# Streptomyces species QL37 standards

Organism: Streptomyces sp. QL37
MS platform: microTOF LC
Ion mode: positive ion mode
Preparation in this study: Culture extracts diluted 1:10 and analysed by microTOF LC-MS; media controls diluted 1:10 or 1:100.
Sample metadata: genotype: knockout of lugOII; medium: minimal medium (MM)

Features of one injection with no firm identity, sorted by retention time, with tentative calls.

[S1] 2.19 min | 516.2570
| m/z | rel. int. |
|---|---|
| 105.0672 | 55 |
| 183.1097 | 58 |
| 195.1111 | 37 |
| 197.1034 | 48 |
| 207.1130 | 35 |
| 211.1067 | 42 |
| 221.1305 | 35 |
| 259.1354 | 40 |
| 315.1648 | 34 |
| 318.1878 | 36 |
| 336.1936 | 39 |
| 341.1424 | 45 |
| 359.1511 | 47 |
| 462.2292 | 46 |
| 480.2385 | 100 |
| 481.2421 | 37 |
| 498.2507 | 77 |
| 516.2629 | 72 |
Losses from the precursor: C6H12O6 to 336.1936. No formula scored well. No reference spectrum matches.

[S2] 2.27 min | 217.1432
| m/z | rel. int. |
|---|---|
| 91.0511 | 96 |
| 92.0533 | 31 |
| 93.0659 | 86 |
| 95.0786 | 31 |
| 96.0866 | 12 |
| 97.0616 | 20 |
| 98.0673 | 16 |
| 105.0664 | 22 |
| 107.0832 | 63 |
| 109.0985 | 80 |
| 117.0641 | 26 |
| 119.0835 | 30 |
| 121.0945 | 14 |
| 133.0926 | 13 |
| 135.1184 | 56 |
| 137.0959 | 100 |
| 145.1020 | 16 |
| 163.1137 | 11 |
No formula scored well. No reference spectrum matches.

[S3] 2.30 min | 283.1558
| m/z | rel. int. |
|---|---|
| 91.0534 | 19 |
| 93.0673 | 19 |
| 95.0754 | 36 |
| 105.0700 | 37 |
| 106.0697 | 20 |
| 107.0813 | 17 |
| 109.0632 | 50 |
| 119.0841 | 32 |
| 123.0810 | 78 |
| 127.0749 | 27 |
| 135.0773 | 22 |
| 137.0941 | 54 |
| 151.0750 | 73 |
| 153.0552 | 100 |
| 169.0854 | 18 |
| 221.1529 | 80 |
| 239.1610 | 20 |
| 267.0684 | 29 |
Tentative composition C15H23O5+.
Assigned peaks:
91.0534 C7H7+
105.0700 C8H9+
109.0632 C7H9O+
119.0841 C9H11+
123.0810 C8H11O+
127.0749 C7H11O2+
151.0750 C9H11O2+
153.0552 C8H9O3+
169.0854 C9H13O3+
221.1529 C14H21O2+

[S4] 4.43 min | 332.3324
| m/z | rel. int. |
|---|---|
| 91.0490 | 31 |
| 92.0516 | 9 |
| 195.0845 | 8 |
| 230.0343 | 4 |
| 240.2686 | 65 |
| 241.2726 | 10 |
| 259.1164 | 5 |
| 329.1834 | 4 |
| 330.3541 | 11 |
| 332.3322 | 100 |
Tentative composition C23H42N+. A better scan would help confirm this.

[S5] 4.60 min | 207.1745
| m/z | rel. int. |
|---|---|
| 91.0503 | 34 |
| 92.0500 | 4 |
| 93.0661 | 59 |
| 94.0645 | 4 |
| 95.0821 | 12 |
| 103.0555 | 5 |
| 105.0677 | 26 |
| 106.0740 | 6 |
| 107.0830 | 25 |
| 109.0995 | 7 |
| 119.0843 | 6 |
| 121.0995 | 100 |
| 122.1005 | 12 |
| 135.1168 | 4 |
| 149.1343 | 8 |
Tentative composition C14H23O+. Much of the strong signal is not assigned to this ion.

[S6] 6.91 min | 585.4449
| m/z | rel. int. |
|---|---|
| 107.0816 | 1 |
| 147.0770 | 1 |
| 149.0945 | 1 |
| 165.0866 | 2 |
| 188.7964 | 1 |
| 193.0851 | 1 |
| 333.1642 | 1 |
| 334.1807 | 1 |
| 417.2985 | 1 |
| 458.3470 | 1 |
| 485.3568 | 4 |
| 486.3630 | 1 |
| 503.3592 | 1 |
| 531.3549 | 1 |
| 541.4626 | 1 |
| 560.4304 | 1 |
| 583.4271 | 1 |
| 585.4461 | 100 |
Tentative composition C35H62NaO5+. This ion alone may not settle the call.
Assigned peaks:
147.0770 C8H12NaO+
165.0866 C8H14NaO2+
333.1642 C17H26NaO5+
485.3568 C29H50NaO4+
541.4626 C34H62NaO3+
585.4461 C35H62NaO5+ (precursor)

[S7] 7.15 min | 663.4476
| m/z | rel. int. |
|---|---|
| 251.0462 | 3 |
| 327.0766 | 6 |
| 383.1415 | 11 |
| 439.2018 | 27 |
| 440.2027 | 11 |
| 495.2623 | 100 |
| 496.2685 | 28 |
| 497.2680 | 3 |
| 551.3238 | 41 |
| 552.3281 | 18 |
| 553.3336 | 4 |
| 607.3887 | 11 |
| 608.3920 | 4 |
[M+H]+ of C42H63O4P, probably Tris(2,4-di-tert-butylphenyl)phosphate, CC(C)(C)c1ccc(OP(=O)(Oc2ccc(C(C)(C)C)cc2C(C)(C)C)Oc2ccc(C(C)(C)C)cc2C(C)(C)C)c(C(C)(C)C)c1.
Assigned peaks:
383.1415 C22H24O4P+
439.2018 C26H32O4P+
495.2623 C30H40O4P+
551.3238 C34H48O4P+
607.3887 C38H56O4P+
Chance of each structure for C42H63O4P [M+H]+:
Tris(2,4-di-tert-butylphenyl)phosphate, CC(C)(C)c1ccc(OP(=O)(Oc2ccc(C(C)(C)C)cc2C(C)(C)C)Oc2ccc(C(C)(C)C)cc2C(C)(C)C)c(C(C)(C)C)c1, p=0.84
something else, p=0.16
